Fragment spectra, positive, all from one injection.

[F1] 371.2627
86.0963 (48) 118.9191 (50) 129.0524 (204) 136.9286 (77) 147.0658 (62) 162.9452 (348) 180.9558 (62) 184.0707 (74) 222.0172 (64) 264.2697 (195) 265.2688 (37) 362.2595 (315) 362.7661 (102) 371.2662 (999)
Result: Small ions: 86.0963 C5H12N+. It comes off at 5.9 min.

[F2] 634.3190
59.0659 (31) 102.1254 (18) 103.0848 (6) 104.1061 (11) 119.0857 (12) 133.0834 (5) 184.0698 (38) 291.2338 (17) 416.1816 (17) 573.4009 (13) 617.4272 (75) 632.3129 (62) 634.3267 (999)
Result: Small ions: 119.0857 C9H11+, 104.1061 C5H14NO+. It comes off at 2.9 min.

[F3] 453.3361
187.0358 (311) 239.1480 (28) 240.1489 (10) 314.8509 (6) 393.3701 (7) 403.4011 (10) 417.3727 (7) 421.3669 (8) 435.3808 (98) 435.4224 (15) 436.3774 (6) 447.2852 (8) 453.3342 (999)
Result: Best ion formula, uncertain: C28H46NaO3+. This ion alone may not settle the call. (p = 0.65). It comes off at 5.5 min.
Peaks:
- 453.3342 = C28H46NaO3+ (precursor)
- 187.0358 = C9H8NaO3+

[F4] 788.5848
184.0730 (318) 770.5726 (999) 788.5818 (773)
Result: Ion C43H83NO9P+, likely [M+H]+ of C43H82NO9P; structure open. Likely class: Glycerophospholipids. This scan alone may not settle the call. (p = 0.74). It comes off at 4.9 min.
Peaks:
- 788.5818 = C43H83NO9P+ (precursor)
- 770.5726 = C43H81NO8P+ (loss of H2O)
- 184.0730 = C5H15NO4P+

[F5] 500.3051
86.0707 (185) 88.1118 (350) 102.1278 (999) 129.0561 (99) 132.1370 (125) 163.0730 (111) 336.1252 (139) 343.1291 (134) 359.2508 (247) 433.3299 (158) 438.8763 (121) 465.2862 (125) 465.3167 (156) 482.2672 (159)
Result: Small ions: 132.1370 C7H18NO+, 102.1278 C6H16N+, 88.1118 C5H14N+. It comes off at 1.0 min.

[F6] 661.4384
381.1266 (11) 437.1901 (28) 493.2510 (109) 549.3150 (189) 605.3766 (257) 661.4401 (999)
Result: Precursor loses C4H8 to 605.3766. Tentative formulas, best first: C42H62O4P+ (score 0.16, explains 100%). It comes off at 7.1 min.

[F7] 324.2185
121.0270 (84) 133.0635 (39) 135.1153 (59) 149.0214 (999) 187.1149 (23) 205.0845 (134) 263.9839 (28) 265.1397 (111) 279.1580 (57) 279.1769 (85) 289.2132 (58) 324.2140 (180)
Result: Ion formula C18H30NO4+; adduct and structure open. This scan alone may not settle the call. Some main peaks are unassigned, so the spectrum may be mixed. It comes off at 1.2 min.

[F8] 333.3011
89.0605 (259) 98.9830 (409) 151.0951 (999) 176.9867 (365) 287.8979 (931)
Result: Best ion formula, uncertain: C19H41O4+. This scan alone may not settle the call. It comes off at 2.2 min.

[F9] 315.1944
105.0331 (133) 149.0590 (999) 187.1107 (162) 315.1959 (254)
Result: Ion C20H27O3+, likely [M+H]+ of C20H26O3; structure open. (p = 0.71). It comes off at 0.6 min.
Peaks:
- 315.1959 = C20H27O3+ (precursor)
- 187.1107 = C13H15O+
- 149.0590 = C9H9O2+
- 105.0331 = C7H5O+
Chance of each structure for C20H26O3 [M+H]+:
- CC(C)c1ccc2c(c1)C(=O)CC1C(C)(C(=O)O)CCCC21C: 25%
- CC(C)c1ccc2c(c1)C(=O)CC1C(C)(OC=O)CCCC21C: 12%
- C=C(CO)c1ccc2c(c1)CCC1C(C)(C(=O)O)CCCC21C: 7%
- Estradiol acetate, CC(=O)Oc1ccc2c(c1)CCC1C2CCC2(C)C(O)CCC12: 5%
- CC(C)c1c(O)ccc2c1C=CC1C(C)(C(=O)O)CCCC21C: 3%
- something else: 48%

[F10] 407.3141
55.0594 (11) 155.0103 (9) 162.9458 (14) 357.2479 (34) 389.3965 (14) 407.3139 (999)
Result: Best ion formula, uncertain: C23H44NaO4+. This ion alone may not settle the call. It comes off at 5.2 min.

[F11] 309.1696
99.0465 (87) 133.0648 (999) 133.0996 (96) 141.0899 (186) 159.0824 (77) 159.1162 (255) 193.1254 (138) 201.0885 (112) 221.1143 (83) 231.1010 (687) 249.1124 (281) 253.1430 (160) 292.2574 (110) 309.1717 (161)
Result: Ion C17H25O5+, likely [M+H]+ of C17H24O5; structure open. (p = 0.81). It comes off at 1.3 min.
Peaks:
- 309.1717 = C17H25O5+ (precursor)
- 253.1430 = C14H21O4+ (loss of C3H4O)
- 249.1124 = C14H17O4+ (loss of C3H8O)
- 231.1010 = C14H15O3+ (loss of C3H10O2)
- 159.1162 = C12H15+
- 141.0899 = C8H13O2+
- 133.0648 = C9H9O+

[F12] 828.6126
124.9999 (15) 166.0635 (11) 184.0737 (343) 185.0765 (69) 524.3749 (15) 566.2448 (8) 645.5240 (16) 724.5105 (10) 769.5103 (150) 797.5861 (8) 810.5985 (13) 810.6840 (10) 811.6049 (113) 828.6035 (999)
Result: Best ion formula, uncertain: C46H87NO9P+. This ion alone may not settle the call. (p = 0.64). It comes off at 7.1 min.
Peaks:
- 828.6035 = C46H87NO9P+ (precursor)
- 184.0737 = C5H15NO4P+
- 124.9999 = C2H6O4P+

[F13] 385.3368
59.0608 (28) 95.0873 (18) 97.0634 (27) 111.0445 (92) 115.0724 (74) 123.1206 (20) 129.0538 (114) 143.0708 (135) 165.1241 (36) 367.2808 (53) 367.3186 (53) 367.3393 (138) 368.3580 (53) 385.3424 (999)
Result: Small ions: 59.0608 C2H7N2+. It comes off at 5.1 min.

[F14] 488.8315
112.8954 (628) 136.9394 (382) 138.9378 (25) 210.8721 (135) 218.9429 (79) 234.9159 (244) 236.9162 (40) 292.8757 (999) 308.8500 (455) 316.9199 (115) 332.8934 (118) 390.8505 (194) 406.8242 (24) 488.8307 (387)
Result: Likely inorganic or metal-containing ion. (p = 0.80). It comes off at 0.4 min.

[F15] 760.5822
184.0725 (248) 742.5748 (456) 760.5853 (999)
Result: Ion C42H83NO8P+, likely [M+H]+ of C42H82NO8P; structure open. (p = 0.78). It comes off at 5.1 min.
Peaks:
- 760.5853 = C42H83NO8P+ (precursor)
- 742.5748 = C42H81NO7P+ (loss of H2O)
- 184.0725 = C5H15NO4P+

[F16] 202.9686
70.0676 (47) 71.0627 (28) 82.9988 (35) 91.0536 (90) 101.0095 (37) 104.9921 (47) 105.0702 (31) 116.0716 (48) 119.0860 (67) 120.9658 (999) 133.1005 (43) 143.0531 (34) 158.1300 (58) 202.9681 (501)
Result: Likely salt cluster ion: C4H6O4Na2K+. (p = 0.97). It comes off at 0.5 min.

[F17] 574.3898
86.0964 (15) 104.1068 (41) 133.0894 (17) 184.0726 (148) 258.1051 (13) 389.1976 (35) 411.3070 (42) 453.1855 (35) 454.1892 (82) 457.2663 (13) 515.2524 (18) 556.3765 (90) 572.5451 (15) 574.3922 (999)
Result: Precursor loses H2O to 556.3765. Small ions: 104.1068 C5H14NO+, 86.0964 C5H12N+. It comes off at 2.3 min.

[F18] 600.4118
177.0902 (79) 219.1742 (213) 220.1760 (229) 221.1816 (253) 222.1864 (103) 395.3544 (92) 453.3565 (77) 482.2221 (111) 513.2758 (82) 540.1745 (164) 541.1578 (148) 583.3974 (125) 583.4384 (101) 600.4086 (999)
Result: No annotation. It comes off at 3.3 min.

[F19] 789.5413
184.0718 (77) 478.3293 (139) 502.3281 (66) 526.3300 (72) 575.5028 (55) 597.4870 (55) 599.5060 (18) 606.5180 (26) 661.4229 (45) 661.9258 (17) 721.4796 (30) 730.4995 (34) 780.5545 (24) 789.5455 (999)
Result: Tentatively the lipid PS 35:3 (C41H74NO10P, [M+NH4]+). (p = 0.66). It comes off at 6.4 min.
Peaks:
- 789.5455 = C41H78N2O10P+ (precursor)
- 730.4995 = C39H73NO9P+ (loss of C2H5NO)
- 526.3300 = C28H49NO6P+
- 502.3281 = C26H49NO6P+
- 478.3293 = C24H49NO6P+
- 184.0718 = C5H15NO4P+

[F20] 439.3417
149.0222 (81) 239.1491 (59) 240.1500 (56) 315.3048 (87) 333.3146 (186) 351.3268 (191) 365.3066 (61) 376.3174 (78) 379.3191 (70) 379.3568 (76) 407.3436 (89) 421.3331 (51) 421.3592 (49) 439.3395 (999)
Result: Precursor loses C2H4O2 to 379.3191. It comes off at 4.0 min.

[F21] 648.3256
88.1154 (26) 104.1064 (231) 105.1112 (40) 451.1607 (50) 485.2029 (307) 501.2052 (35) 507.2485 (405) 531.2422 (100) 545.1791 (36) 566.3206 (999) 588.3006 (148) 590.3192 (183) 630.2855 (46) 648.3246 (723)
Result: Precursor loses C2H4O2 to 588.3006. Small ions: 104.1064 C5H14NO+. It comes off at 1.3 min.

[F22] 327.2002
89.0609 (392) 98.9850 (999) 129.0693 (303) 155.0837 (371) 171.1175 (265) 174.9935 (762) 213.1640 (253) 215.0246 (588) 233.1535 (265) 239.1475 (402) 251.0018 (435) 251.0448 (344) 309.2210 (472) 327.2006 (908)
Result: Best ion formula, uncertain: C14H31O8+. The call may need more than this one scan. It comes off at 2.0 min.

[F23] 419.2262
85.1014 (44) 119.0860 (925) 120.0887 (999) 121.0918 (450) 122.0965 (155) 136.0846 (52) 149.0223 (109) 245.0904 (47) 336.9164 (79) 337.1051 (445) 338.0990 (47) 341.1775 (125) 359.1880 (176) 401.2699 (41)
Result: Precursor loses C6H6 to 341.1775. Small ions: 119.0860 C9H11+. It comes off at 0.7 min.

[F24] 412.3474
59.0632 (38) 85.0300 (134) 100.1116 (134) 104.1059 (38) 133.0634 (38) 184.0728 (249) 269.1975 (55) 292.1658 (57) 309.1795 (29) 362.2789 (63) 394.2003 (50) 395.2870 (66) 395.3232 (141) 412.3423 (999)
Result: Small ions: 104.1059 C5H14NO+, 100.1116 C6H14N+. It comes off at 1.4 min.

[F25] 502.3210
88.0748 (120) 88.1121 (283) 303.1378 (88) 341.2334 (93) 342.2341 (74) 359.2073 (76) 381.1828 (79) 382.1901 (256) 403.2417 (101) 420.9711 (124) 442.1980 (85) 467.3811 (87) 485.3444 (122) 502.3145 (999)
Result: Small ions: 88.1121 C5H14N+, 88.0748 C4H10NO+. It comes off at 3.1 min.

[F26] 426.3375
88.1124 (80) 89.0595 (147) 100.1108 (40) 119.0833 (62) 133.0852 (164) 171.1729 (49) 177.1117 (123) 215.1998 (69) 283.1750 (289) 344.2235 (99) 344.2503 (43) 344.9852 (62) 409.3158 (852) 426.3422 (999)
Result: Small ions: 89.0595 C4H9O2+, 88.1124 C5H14N+. It comes off at 1.0 min.

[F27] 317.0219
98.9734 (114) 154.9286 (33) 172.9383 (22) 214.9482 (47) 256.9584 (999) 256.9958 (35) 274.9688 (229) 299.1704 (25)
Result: Likely inorganic or metal-containing ion. (p = 0.80). It comes off at 0.1 min.

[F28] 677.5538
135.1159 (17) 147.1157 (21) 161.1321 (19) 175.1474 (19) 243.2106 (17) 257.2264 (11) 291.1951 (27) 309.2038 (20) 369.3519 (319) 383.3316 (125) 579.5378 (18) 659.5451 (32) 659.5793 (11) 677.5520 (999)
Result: Precursor loses H2O to 659.5451. Small ions: 161.1321 C12H17+. It comes off at 7.7 min.

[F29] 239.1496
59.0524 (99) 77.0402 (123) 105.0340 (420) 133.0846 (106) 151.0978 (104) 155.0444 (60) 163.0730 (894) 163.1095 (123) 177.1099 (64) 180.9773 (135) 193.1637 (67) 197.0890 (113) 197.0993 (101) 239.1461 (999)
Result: No confident match or formula. It comes off at 3.6 min.

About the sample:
Organism or sample type: Ovis aries
Sample: dose: medium; treatment: gestational BPA; material: plasma
Data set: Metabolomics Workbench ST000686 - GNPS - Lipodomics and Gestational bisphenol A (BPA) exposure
